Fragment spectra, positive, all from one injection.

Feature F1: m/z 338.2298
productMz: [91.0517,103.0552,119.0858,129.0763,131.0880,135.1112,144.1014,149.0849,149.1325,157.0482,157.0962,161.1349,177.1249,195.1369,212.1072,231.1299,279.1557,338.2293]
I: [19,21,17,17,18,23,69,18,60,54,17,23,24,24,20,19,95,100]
ion: [null,"C8H7+","C9H11+",null,null,null,"C7H14NO2+",null,"C11H17+","C7H9O4+",null,null,null,"C12H19O2+",null,null,"C16H23O4+","precursor"]
Annotation: Best ion formula, uncertain: C19H32NO4+. This scan alone may not settle the call. Elutes at 5.9 min.

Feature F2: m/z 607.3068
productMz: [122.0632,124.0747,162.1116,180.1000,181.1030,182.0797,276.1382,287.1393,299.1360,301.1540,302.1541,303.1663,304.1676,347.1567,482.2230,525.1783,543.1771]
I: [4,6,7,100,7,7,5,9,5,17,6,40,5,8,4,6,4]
ion: [null,"C7H10NO+","C7H16NO3+",null,null,null,"C19H18NO+","C16H19N2O3+",null,null,"C21H20NO+","C12H23N4O5+",null,null,null,null,null]
Annotation: C33H43N4O7+; most likely C33H42N4O7 as [M+H]+. No structure assigned. Likely class: Tetrapyrroles and derivatives. Elutes at 6.0 min.

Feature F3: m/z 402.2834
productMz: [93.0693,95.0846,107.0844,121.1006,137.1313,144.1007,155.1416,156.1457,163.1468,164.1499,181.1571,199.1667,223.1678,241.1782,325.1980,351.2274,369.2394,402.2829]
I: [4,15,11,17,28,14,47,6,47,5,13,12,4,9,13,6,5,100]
ion: ["C7H9+","C7H11+","C8H11+","C9H13+","C10H17+","C7H14NO2+","C10H19O+",null,"C12H19+",null,"C12H21O+",null,"C14H23O2+","C14H25O3+","C18H29O5+",null,null,"precursor"]
Annotation: C21H40NO6+; most likely C21H39NO6 as [M+H]+. No structure assigned. Elutes at 6.0 min.

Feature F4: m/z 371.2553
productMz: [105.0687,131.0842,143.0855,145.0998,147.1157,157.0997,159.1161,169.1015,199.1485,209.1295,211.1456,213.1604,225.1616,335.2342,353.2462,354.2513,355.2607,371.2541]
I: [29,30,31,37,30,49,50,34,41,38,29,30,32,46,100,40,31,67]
ion: ["C8H9+","C10H11+","C11H11+","C11H13+","C11H15+","C12H13+","C12H15+","C13H13+","C15H19+",null,"C16H19+",null,"C17H21+","C24H31O+","C24H33O2+",null,null,"precursor"]
Annotation: C24H35O3+; most likely C24H38O5 as [M+H-2H2O]+. No structure assigned. Likely class: Steroids and steroid derivatives. Elutes at 6.0 min.
Structure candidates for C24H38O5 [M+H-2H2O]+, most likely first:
  CC(CCC(=O)O)C1CCC2C3C(=CC(O)C12C)C1(C)CCC(O)CC1CC3O 0.12
  CC(CCC(=O)O)C1CCC2C3C(=O)C(O)C4CC(O)CCC4(C)C3CCC12C 0.10
  CC(CCC(=O)O)C1CCC2C3C(O)C=C4CC(O)CCC4(C)C3C(O)CC12C 0.03
  none of these 0.75

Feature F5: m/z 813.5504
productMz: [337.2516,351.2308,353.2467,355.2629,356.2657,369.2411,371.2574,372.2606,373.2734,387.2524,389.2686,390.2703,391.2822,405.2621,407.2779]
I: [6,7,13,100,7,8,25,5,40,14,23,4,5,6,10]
ion: ["C24H33O+","C24H31O2+","C24H33O2+","C24H35O2+",null,"C24H33O3+","C24H35O3+",null,"C24H37O3+","C24H35O4+","C24H37O4+",null,"C24H39O4+",null,null]
Annotation: Best ion formula, uncertain: C48H77O10+. Elutes at 6.2 min.

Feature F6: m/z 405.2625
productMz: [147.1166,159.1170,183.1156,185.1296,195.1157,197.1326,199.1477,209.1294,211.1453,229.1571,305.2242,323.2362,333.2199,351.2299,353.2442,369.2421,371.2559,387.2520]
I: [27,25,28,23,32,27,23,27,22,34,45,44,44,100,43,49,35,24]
ion: ["C11H15+","C12H15+","C14H15+",null,"C15H15+","C15H17+","C15H19+",null,null,"C16H21O+","C23H29+","C23H31O+","C24H29O+","C24H31O2+",null,"C24H33O3+",null,"C24H35O4+"]
Annotation: [M+H]+ of C24H36O5; probably 3a-7,12-diketo-cholanic-acid, CC(CCC(=O)O)C1CCC2C3C(=O)CC4CC(O)CCC4(C)C3CC(=O)C12C or a near isomer. Likely class: Steroids and steroid derivatives. Elutes at 6.2 min.
Structure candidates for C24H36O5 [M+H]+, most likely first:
  3a-7,12-diketo-cholanic-acid, CC(CCC(=O)O)C1CCC2C3C(=O)CC4CC(O)CCC4(C)C3CC(=O)C12C 0.43
  CC(CCC(=O)O)C1CC(=O)C2=C3CCC4CC(O)CCC4(C)C3CC(O)C21C 0.05
  CC12CCC(O)CC1CC(=O)C1(C)C2CC(=O)C2(C)C(CCCC(=O)O)CCC21 0.05
  3alpha-Hydroxy-11,12-dioxo-5beta-cholan-24-oic Acid, CC(CCC(=O)O)C1CCC2C3CCC4CC(O)CCC4(C)C3C(=O)C(=O)C12C 0.04
  2beta,3beta-Dihydroxy-6-oxo-5alpha-chol-7-en-24-oic acid, CC(CCC(=O)O)C1CCC2C3=CC(=O)C4CC(O)C(O)CC4(C)C3CCC21C 0.03
  none of these 0.40

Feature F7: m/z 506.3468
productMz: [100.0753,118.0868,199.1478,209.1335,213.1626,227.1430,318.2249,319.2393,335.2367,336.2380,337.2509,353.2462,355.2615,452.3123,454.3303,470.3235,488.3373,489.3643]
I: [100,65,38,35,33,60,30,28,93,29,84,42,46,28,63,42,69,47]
ion: ["C5H10NO+","C5H12NO2+","C15H19+","C16H17+","C16H21+","C16H19O+","C16H32NO5+",null,null,null,null,null,"C24H35O2+","C29H42NO3+",null,"C29H44NO4+","C29H46NO5+",null]
Annotation: Best ion formula, uncertain: C29H48NO6+. Likely class: Steroids and steroid derivatives. Elutes at 6.2 min.

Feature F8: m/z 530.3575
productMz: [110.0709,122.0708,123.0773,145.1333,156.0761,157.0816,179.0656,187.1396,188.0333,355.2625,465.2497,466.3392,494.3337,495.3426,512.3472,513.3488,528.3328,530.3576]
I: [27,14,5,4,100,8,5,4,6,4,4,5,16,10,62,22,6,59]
ion: ["C5H8N3+","C6H8N3+","C3H11N2O3+","C7H17N2O+","C6H10N3O2+",null,"C5H11N2O5+",null,"C10H6NO3+",null,null,"C29H44N3O2+","C30H44N3O3+",null,"C30H46N3O4+",null,null,"precursor"]
Annotation: [M+H]+ of C30H47N3O5; probably His-DCA, CC(CCC(=O)NC(Cc1cnc[nH]1)C(=O)O)C1CCC2C3CCC4CC(O)CCC4(C)C3CC(O)C12C or a near isomer. Likely class: Steroids and steroid derivatives. Elutes at 6.2 min.

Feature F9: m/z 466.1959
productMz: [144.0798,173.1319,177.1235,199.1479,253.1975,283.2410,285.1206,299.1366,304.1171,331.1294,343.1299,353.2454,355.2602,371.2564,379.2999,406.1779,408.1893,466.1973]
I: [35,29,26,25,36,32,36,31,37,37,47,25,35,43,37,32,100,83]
ion: ["C10H10N+","C13H17+","C7H17N2O3+","C15H19+","C19H25+",null,null,null,"C16H18NO5+",null,null,null,null,null,null,"C23H24N3O4+","C23H26N3O4+","precursor"]
Annotation: Best ion formula, uncertain: C25H28N3O6+. This scan alone may not settle the call. Elutes at 6.3 min.
Structure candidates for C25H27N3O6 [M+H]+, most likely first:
  Uroerythrin, C=CC1=C(C)C(=O)N=C1C=c1[nH]c(=Cc2[nH]c(O)c(C)c2CCC(=O)O)c(CCC(=O)O)c1C 0.25
  C=CC1=C(C)C(=O)NC1=Cc1[nH]c(C=C2NC(=O)C(C)=C2CCC(=O)O)c(CCC(=O)O)c1C 0.08
  C=CC1=C(C)C(=Cc2[nH]c(C=C3NC(=O)C(C)=C3CCC(=O)O)c(CCC(=O)O)c2C)NC1=O 0.05
  C=Cc1c(C=c2[nH]c(=CC3=NC(=O)C(C)=C3CCC(=O)O)c(CCC(=O)O)c2C)[nH]c(O)c1C 0.04
  C=CC1=C(C)C(C=c2[nH]c(=Cc3[nH]c(O)c(C)c3CCC(=O)O)c(CCC(=O)O)c2C)=NC1=O 0.03
  none of these 0.55

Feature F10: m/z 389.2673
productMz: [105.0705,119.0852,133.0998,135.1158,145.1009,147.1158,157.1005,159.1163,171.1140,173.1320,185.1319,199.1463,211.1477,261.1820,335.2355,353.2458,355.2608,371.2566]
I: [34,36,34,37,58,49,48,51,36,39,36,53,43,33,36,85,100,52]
ion: ["C8H9+","C9H11+","C10H13+","C10H15+","C11H13+","C11H15+","C12H13+","C12H15+",null,"C13H17+","C14H17+","C15H19+","C16H19+","C17H25O2+","C24H31O+","C24H33O2+",null,"C24H35O3+"]
Annotation: Composition C24H37O4+; not identified further. Likely class: Steroids and steroid derivatives. Elutes at 6.3 min.
Structure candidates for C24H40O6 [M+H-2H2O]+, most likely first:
  CC(CCC(=O)OO)C1CCC2C3C(O)CC4CC(O)CCC4(C)C3CC(O)C12C 0.11
  1beta-Hydroxycholic acid, CC(CCC(=O)O)C1CCC2C3C(O)CC4CC(O)CC(O)C4(C)C3CC(O)C12C 0.04
  none of these 0.85

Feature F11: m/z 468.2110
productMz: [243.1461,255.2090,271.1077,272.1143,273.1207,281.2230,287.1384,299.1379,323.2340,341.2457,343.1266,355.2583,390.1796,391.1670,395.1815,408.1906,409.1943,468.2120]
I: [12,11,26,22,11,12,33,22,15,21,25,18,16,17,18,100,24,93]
ion: [null,null,"C15H15N2O3+","C12H18NO6+",null,null,"C16H19N2O3+","C17H19N2O3+",null,null,"C18H19N2O5+",null,"C23H24N3O3+","C23H23N2O4+","C24H27O5+","C23H26N3O4+",null,"precursor"]
Annotation: Best ion formula, uncertain: C25H30N3O6+. This scan alone may not settle the call. Elutes at 6.3 min.

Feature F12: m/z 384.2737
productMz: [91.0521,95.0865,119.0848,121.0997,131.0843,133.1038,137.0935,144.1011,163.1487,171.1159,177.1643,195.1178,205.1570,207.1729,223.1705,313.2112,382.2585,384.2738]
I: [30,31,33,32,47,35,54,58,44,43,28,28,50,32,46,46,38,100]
ion: [null,"C7H11+","C9H11+","C9H13+","C10H11+",null,null,"C7H14NO2+","C12H19+","C13H15+","C13H21+","C15H15+","C14H21O+","C14H23O+","C14H23O2+",null,null,"precursor"]
Annotation: Best ion formula, uncertain: C21H38NO5+. Elutes at 6.3 min.

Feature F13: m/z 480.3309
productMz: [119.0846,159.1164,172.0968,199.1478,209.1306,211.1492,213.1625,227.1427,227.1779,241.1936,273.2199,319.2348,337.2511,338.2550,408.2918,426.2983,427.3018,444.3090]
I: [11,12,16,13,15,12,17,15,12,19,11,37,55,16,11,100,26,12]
ion: ["C9H11+","C12H15+","C8H14NO3+","C15H19+","C16H17+","C16H19+","C16H21+","C16H19O+","C17H23+","C18H25+","C19H29O+",null,"C24H33O+",null,"C27H38NO2+","C27H40NO3+",null,"C27H42NO4+"]
Annotation: C27H46NO6+; most likely C27H45NO6 as [M+H]+. No structure assigned. Likely class: Steroids and steroid derivatives. Elutes at 6.4 min.
Structure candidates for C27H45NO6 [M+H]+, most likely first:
  CC(NC(=O)CCC(C)C1C(O)CC2C3C(O)CC4CC(O)CCC4(C)C3CCC21C)C(=O)O (in silico) 0.04
  Cholylsarcosine, CC(CCC(=O)N(C)CC(=O)O)C1CCC2C3C(O)CC4CC(O)CCC4(C)C3CC(O)C12C 0.04
  CC(CCC(=O)NCCC(=O)O)C1CCC2C3C(O)CC4CC(O)CCC4(C)C3CC(O)C12C 0.03
  none of these 0.89

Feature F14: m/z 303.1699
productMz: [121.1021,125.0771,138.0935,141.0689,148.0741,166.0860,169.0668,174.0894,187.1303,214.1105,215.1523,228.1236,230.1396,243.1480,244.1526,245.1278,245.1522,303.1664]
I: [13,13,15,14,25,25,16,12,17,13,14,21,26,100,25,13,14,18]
ion: ["C9H13+",null,null,"C11H9+","C9H10NO+","C9H12NO2+",null,"C11H12NO+",null,null,"C14H19N2+",null,null,"C15H19N2O+",null,"C14H17N2O2+",null,null]
Annotation: C17H23N2O3+; most likely C17H22N2O3 as [M+H]+. No structure assigned. This scan alone may not settle the call. Elutes at 6.4 min.
Structure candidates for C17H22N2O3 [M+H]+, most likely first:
  CCC1=C(C)C(=O)NC1=Cc1[nH]c(C)c(CCC(=O)O)c1C 0.16
  CCC1=C(CC)C(=Cc2[nH]cc(CCC(=O)O)c2C)NC1=O 0.03
  CCC1=C(C)C(=O)NC1=Cc1cc(C)c(CCCC(=O)O)[nH]1 0.03
  none of these 0.78

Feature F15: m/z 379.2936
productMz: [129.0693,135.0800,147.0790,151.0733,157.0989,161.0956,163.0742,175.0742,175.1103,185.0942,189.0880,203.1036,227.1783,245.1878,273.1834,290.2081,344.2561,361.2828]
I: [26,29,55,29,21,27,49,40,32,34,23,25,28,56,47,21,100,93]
ion: ["C10H9+","C9H11O+","C10H11O+",null,"C7H13N2O2+","C11H13O+","C10H11O2+","C11H11O2+","C12H15O+",null,null,null,null,null,null,"C18H28NO2+","C22H34NO2+","C22H37N2O2+"]
Annotation: Best ion formula, uncertain: C22H39N2O3+. This scan alone may not settle the call. Elutes at 6.5 min.

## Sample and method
Listed for the study as a whole: Homo sapiens, Rattus norvegicus
MS platform: maXis
Preparation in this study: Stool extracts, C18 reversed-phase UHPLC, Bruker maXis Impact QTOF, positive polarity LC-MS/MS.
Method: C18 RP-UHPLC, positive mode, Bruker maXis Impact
Material: stool
Project: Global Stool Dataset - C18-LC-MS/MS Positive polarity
